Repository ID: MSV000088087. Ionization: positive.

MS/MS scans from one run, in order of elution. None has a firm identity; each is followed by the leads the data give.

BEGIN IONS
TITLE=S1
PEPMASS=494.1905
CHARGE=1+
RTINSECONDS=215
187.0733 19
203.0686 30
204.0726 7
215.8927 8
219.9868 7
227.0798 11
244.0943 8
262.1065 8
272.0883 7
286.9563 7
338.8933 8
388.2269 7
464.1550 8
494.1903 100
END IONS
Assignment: Ion formula probably C24H29N3NaO7+. Another ion of the same compound would help confirm this.
Fragment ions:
  494.1903 C24H29N3NaO7+ (precursor)
  464.1550 C23H25N2NaO7+•
  272.0883 C10H14N3O6+
  244.0943 C12H15NNaO3+
  227.0798 C11H12N2NaO2+
  203.0686 C10H12NaO3+
  187.0733 C10H12NaO2+

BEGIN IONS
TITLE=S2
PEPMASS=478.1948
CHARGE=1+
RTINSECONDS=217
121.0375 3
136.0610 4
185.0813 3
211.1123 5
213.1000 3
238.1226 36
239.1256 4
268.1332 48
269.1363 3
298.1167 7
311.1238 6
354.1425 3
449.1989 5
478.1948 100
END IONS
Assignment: Candidate ion formulas, none certain: C24H29N3NaO6+ (score 0.13, explains 95%).

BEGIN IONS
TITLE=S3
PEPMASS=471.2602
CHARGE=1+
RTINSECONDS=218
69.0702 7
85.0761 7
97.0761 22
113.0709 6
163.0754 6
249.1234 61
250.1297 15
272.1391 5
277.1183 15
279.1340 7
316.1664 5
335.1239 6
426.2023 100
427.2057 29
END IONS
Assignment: Ion formula probably C25H35N4O5+.
Fragment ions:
  426.2023 C23H28N3O5+ (loss of C2H7N)
  316.1664 C17H22N3O3+ (loss of C8H13NO2)
  279.1340 C14H19N2O4+ (loss of C11H16N2O)
  277.1183 C14H17N2O4+ (loss of C11H18N2O)
  272.1391 C15H18N3O2+ (loss of C10H17NO3)
  249.1234 C13H17N2O3+
  163.0754 C10H11O2+
  113.0709 C5H9N2O+
  97.0761 C5H9N2+
  85.0761 C4H9N2+
  69.0702 C5H9+

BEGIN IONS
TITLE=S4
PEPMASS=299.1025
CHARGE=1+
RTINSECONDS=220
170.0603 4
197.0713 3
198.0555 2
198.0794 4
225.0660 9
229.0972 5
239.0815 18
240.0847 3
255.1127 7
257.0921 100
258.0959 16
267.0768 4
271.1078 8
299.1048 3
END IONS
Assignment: Mass differences fit C2H2O to 257.0921, C2H4O2 to 239.0815. Candidate ion formulas, none certain: C16H15N2O4+ (score 0.66, explains 86%). If right, neutral C16H14N2O4, [M+H]+. If C16H15N2O4+: assigned ions: 271.1078 C15H15N2O3+, 267.0768 C15H11N2O3+, 257.0921 C14H13N2O3+, 255.1127 C15H15N2O2+, 239.0815 C14H11N2O2+, 229.0972 C13H13N2O2+, 225.0660 C13H9N2O2+.

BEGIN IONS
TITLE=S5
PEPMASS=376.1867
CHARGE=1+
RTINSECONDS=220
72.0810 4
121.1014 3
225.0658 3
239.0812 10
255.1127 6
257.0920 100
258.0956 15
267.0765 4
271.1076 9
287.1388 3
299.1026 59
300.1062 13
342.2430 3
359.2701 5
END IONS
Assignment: Likely formula C19H22N2O5 ([M+NH4]+, ion C19H26N3O5+).
Fragment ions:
  299.1026 C16H15N2O4+ (loss of C3H11NO)
  271.1076 C15H15N2O3+ (loss of C4H11NO2)
  257.0920 C14H13N2O3+ (loss of C5H13NO2)
  255.1127 C15H15N2O2+ (loss of C4H11NO3)
  72.0810 C4H10N+

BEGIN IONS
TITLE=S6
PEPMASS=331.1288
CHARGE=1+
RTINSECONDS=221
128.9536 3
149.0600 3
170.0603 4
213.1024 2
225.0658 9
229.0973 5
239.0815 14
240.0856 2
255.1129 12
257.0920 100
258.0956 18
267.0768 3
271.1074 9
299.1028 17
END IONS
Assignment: Likely formula C17H18N2O5 ([M+H]+, ion C17H19N2O5+).
Fragment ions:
  299.1028 C16H15N2O4+ (loss of CH4O)
  271.1074 C15H15N2O3+ (loss of C2H4O2)
  257.0920 C14H13N2O3+ (loss of C3H6O2)
  255.1129 C15H15N2O2+ (loss of C2H4O3)
  239.0815 C14H11N2O2+ (loss of C3H8O3)
  229.0973 C13H13N2O2+ (loss of C4H6O3)
  225.0658 C13H9N2O2+ (loss of C4H10O3)

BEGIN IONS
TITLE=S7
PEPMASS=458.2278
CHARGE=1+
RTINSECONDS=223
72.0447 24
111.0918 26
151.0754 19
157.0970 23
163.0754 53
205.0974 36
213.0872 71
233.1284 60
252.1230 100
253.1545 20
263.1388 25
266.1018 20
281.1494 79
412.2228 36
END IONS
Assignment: Mass differences fit CH2O2 to 412.2228. Low-mass fragments fit 157.0970 C7H13N2O2+, 111.0918 C6H11N2+, 72.0447 C3H6NO+. Candidate ion formulas, none certain: C24H32N3O6+ (score 0.26, explains 93%).

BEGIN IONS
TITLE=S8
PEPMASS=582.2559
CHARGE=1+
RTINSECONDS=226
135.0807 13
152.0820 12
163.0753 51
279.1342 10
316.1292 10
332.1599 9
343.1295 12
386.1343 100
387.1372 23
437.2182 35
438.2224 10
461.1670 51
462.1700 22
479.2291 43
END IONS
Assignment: Low-mass fragments fit 152.0820 C7H10N3O+, 135.0807 C9H11O+. Candidate ion formulas, none certain: C29H36N5O8+ (score 0.12, explains 87%).

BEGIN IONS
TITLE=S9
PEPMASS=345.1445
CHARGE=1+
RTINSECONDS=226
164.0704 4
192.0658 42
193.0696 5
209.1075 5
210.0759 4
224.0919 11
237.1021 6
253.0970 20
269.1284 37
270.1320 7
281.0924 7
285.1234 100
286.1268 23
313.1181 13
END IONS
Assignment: Likely formula C18H20N2O5 ([M+H]+, ion C18H21N2O5+).
Ranked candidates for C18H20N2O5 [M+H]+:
  COC(=O)C1=C(C)N=C(C)C(C(=O)OC)C1c1ccccc1NC=O (in silico) (11%)
  not listed (89%)
Fragment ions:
  313.1181 C17H17N2O4+ (loss of CH4O)
  285.1234 C16H17N2O3+ (loss of C2H4O2)
  281.0924 C16H13N2O3+ (loss of C2H8O2)
  269.1284 C16H17N2O2+ (loss of C2H4O3)
  253.0970 C15H13N2O2+ (loss of C3H8O3)
  237.1021 C15H13N2O+ (loss of C3H8O4)
  224.0919 C11H14NO4+ (loss of C7H7NO)
  209.1075 C14H13N2+ (loss of C4H8O5)
  192.0658 C10H10NO3+ (loss of C8H11NO2)
  164.0704 C9H10NO2+ (loss of C9H11NO3)

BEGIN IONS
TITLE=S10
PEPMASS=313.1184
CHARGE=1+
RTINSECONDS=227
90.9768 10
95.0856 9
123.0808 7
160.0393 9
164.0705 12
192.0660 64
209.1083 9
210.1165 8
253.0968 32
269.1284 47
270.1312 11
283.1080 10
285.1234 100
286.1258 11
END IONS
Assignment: Ion formula probably C17H17N2O4+.
Fragment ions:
  285.1234 C16H17N2O3+ (loss of CO)
  283.1080 C16H15N2O3+ (loss of CH2O)
  269.1284 C16H17N2O2+ (loss of CO2)
  253.0968 C15H13N2O2+ (loss of C2H4O2)
  209.1083 C14H13N2+ (loss of C3H4O4)
  192.0660 C10H10NO3+ (loss of C7H7NO)
  164.0705 C9H10NO2+ (loss of C8H7NO2)
  160.0393 C9H6NO2+ (loss of C8H11NO2)
  123.0808 C8H11O+ (loss of C9H6N2O3)
  95.0856 C7H11+

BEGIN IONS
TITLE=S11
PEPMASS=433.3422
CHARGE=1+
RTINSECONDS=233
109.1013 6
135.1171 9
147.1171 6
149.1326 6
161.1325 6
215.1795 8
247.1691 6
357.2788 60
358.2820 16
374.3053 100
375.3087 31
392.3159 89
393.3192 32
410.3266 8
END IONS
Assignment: Ion formula probably C26H45N2O3+. Another ion of the same compound would help confirm this.
Fragment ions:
  392.3159 C24H42NO3+ (loss of C2H3N)
  374.3053 C24H40NO2+ (loss of C2H5NO)
  357.2788 C24H37O2+ (loss of C2H8N2O)
  247.1691 C16H23O2+ (loss of C10H22N2O)
  215.1795 C16H23+
  161.1325 C12H17+
  149.1326 C11H17+
  147.1171 C11H15+
  135.1171 C10H15+
  109.1013 C8H13+

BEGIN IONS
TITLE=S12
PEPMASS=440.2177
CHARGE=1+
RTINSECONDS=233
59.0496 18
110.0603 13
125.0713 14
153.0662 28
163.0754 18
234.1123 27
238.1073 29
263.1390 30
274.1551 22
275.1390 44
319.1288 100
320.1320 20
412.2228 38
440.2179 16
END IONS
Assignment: Mass differences fit CO to 412.2228. Candidate ion formulas, none certain: C24H30N3O5+ (score 0.65, explains 93%). If right, neutral C24H29N3O5, [M+H]+. If C24H30N3O5+: peaks explained: 412.2228 C23H30N3O4+, 319.1288 C16H19N2O5+, 275.1390 C15H19N2O3+, 274.1551 C15H20N3O2+, 263.1390 C14H19N2O3+, 238.1073 C12H16NO4+, 234.1123 C13H16NO3+, 163.0754 C10H11O2+, 153.0662 C7H9N2O2+, 125.0713 C6H9N2O+, 110.0603 C6H8NO+, 59.0496 C3H7O+.

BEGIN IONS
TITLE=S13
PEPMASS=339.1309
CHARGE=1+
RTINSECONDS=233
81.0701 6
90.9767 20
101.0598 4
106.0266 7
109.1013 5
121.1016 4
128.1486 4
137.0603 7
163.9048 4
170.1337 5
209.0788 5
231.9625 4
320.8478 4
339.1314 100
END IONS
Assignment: Ion formula probably C17H20N2NaO4+. Another ion of the same compound would help confirm this.

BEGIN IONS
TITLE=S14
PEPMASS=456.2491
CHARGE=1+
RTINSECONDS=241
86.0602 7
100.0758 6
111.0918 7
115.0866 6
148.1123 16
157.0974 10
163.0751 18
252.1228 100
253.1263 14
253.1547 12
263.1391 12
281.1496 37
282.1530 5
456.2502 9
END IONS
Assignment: Ion formula probably C25H34N3O5+.
Fragment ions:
  456.2502 C25H34N3O5+ (precursor)
  281.1496 C14H21N2O4+ (loss of C11H13NO)
  263.1391 C14H19N2O3+ (loss of C11H15NO2)
  253.1547 C13H21N2O3+
  252.1228 C13H18NO4+
  163.0751 C10H11O2+
  157.0974 C7H13N2O2+
  148.1123 C10H14N+
  115.0866 C5H11N2O+
  111.0918 C6H11N2+
  100.0758 C5H10NO+
  86.0602 C4H8NO+

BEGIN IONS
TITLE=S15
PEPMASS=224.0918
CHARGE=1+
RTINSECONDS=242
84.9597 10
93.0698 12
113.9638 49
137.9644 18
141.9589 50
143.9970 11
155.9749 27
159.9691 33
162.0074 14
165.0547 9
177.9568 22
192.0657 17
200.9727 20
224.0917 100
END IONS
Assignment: Ion formula probably C11H14NO4+. This spectrum alone may not be enough to confirm it. Some main peaks are unassigned, so the spectrum may be mixed.

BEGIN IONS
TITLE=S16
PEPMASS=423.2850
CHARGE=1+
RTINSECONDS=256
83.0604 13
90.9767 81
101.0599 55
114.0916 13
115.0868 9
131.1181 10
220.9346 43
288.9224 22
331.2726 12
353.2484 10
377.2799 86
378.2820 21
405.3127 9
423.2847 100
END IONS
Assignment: Ion formula probably C23H39N2O5+. This spectrum alone may not be enough to confirm it.

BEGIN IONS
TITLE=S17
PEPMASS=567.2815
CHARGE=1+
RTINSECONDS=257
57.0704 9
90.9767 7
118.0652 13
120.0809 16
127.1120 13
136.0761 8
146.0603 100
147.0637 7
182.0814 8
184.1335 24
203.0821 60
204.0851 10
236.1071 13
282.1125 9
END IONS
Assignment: Ion formula probably C30H39N4O7+.
Fragment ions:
  282.1125 C17H16NO3+
  236.1071 C16H14NO+
  203.0821 C11H11N2O2+
  184.1335 C10H18NO2+
  182.0814 C9H12NO3+
  146.0603 C9H8NO+
  136.0761 C8H10NO+
  127.1120 C8H15O+
  120.0809 C8H10N+
  118.0652 C8H8N+
  57.0704 C4H9+

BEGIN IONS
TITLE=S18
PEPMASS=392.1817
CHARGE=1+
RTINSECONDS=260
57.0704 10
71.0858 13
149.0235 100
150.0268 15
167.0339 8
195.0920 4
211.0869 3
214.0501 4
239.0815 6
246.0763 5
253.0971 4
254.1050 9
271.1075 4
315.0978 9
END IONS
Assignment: Ion formula probably C19H26N3O6+. This spectrum alone may not be enough to confirm it.
Ranked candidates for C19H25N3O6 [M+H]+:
  Phe-Glu-Pro, NC(Cc1ccccc1)C(=O)NC(CCC(=O)O)C(=O)N1CCCC1C(=O)O (17%)
  not listed (83%)
Fragment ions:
  315.0978 C16H15N2O5+ (loss of C3H11NO)
  271.1075 C15H15N2O3+ (loss of C4H11NO3)
  246.0763 C13H12NO4+ (loss of C6H14N2O2)
  167.0339 C8H7O4+
  149.0235 C8H5O3+
  71.0858 C5H11+
  57.0704 C4H9+

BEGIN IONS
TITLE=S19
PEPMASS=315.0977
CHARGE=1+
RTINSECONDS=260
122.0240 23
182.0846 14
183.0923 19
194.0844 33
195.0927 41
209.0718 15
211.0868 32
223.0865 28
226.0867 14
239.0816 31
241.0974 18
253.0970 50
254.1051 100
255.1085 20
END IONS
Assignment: Ion formula probably C16H15N2O5+.
Ranked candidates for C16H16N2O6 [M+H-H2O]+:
  COC(=O)C1=C(C)NC(C)=C(C(=O)O)C1c1ccccc1[N+](=O)[O-] (30%)
  not listed (70%)
Fragment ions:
  254.1051 C15H14N2O2+•
  253.0970 C15H13N2O2+ (loss of CH2O3)
  241.0974 C14H13N2O2+ (loss of C2H2O3)
  239.0816 C14H11N2O2+ (loss of C2H4O3)
  226.0867 C14H12NO2+ (loss of C2H3NO3)
  223.0865 C14H11N2O+ (loss of C2H4O4)
  211.0868 C13H11N2O+ (loss of C3H4O4)
  209.0718 C13H9N2O+ (loss of C3H6O4)
  195.0927 C13H11N2+ (loss of C3H4O5)
  194.0844 C13H10N2+•
  183.0923 C12H11N2+ (loss of C4H4O5)
  182.0846 C12H10N2+•
  122.0240 C6H4NO2+ (loss of C10H11NO3)

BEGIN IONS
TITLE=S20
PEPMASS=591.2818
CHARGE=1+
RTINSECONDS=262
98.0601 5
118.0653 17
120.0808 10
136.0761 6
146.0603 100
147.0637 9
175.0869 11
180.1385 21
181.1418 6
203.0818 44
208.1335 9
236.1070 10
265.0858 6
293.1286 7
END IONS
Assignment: Ion formula probably C32H39N4O7+.
Fragment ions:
  293.1286 C18H17N2O2+
  265.0858 C17H13O3+
  236.1070 C16H14NO+
  208.1335 C12H18NO2+
  203.0818 C11H11N2O2+
  180.1385 C11H18NO+
  175.0869 C10H11N2O+
  146.0603 C9H8NO+
  136.0761 C8H10NO+
  120.0808 C8H10N+
  118.0653 C8H8N+
  98.0601 C5H8NO+

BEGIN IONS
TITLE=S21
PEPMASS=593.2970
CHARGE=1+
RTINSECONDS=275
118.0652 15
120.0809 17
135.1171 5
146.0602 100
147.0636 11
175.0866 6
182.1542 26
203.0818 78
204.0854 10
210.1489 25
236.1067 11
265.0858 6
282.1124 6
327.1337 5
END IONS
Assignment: Ion formula probably C32H41N4O7+.
Fragment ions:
  327.1337 C18H19N2O4+
  282.1124 C17H16NO3+
  265.0858 C17H13O3+
  236.1067 C16H14NO+
  210.1489 C12H20NO2+
  203.0818 C11H11N2O2+
  182.1542 C11H20NO+
  175.0866 C10H11N2O+
  146.0602 C9H8NO+
  135.1171 C10H15+
  120.0809 C8H10N+
  118.0652 C8H8N+

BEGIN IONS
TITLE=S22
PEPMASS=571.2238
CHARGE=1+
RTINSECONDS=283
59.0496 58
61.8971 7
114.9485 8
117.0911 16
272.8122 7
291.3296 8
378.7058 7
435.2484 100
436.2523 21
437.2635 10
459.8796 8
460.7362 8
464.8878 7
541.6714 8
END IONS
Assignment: Low-mass fragments fit 117.0911 C6H13O2+, 59.0496 C3H7O+.

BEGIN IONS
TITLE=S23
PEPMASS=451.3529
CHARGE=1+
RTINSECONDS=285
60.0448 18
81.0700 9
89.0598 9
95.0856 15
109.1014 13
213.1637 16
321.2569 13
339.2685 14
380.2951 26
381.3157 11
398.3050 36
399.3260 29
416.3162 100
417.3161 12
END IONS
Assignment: Ion formula probably C26H47N2O4+.
Fragment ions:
  416.3162 C26H42NO3+ (loss of H2O + NH3)
  398.3050 C26H40NO2+ (loss of 2 H2O + NH3)
  380.2951 C26H38NO+ (loss of H9NO3)
  339.2685 C24H35O+ (loss of C2H12N2O3)
  213.1637 C16H21+
  109.1014 C8H13+
  95.0856 C7H11+
  81.0700 C6H9+
  60.0448 C2H6NO+

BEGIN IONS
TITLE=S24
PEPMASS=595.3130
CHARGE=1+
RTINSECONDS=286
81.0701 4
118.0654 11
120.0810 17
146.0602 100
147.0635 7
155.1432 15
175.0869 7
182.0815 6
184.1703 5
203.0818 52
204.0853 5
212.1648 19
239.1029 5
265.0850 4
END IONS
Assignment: Low-mass fragments fit 155.1432 C10H19O+, 120.0810 C8H10N+, 118.0654 C8H8N+. Possible markers: 120.0810 (phenylalanine immonium). Candidate ion formulas, none certain: C32H43N4O7+ (score 0.13, explains 83%).

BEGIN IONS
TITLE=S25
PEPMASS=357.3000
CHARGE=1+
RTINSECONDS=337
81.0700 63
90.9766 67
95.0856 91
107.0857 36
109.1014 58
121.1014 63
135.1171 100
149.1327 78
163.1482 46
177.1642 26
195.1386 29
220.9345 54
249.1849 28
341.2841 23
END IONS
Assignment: Likely formula C21H40O4 ([M+H]+, ion C21H41O4+).
Fragment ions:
  195.1386 C12H19O2+ (loss of C9H22O2)
  177.1642 C13H21+ (loss of C8H20O4)
  163.1482 C12H19+ (loss of C9H22O4)
  149.1327 C11H17+
  135.1171 C10H15+
  121.1014 C9H13+
  109.1014 C8H13+
  107.0857 C8H11+
  95.0856 C7H11+
  81.0700 C6H9+

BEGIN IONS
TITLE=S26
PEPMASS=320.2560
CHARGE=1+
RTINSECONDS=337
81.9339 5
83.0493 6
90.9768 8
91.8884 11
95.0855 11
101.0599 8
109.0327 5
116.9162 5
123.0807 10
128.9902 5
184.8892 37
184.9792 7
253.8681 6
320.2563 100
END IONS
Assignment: Ion formula C18H35NNaO2+; adduct and structure open. Another ion of the same compound would help confirm this.

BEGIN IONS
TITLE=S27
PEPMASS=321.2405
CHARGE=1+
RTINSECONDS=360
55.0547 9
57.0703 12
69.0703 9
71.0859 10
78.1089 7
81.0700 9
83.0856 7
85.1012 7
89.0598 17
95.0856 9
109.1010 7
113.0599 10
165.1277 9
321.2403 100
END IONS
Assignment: Likely formula C18H34O3 ([M+Na]+, ion C18H34NaO3+). Likely class: Fatty Acyls. Another ion of the same compound would help confirm this.
Fragment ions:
  321.2403 C18H34NaO3+ (precursor)
  165.1277 C11H17O+ (loss of C7H17NaO2)
  113.0599 C6H9O2+
  109.1010 C8H13+
  95.0856 C7H11+
  85.1012 C6H13+
  83.0856 C6H11+
  81.0700 C6H9+
  71.0859 C5H11+
  69.0703 C5H9+
  57.0703 C4H9+
  55.0547 C4H7+

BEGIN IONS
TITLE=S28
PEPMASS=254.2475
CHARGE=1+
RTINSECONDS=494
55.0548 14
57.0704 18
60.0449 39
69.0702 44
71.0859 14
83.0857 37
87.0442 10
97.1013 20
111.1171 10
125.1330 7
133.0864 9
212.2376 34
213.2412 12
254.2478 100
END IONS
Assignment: Likely formula C16H31NO ([M+H]+, ion C16H32NO+).
Fragment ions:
  254.2478 C16H32NO+ (precursor)
  212.2376 C14H30N+ (loss of C2H2O)
  125.1330 C9H17+ (loss of C7H15NO)
  111.1171 C8H15+ (loss of C8H17NO)
  97.1013 C7H13+ (loss of C9H19NO)
  83.0857 C6H11+ (loss of C10H21NO)
  71.0859 C5H11+ (loss of C11H21NO)
  69.0702 C5H9+ (loss of C11H23NO)
  60.0449 C2H6NO+ (loss of C14H26)
  57.0704 C4H9+ (loss of C12H23NO)
  55.0548 C4H7+ (loss of C12H25NO)

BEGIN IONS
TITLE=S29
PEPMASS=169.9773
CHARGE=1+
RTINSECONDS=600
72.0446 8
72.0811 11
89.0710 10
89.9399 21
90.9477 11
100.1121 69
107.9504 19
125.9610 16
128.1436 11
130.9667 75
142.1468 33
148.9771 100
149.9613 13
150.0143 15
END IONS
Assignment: Reads as iron adduct ion (FeC4H6N2O2+).
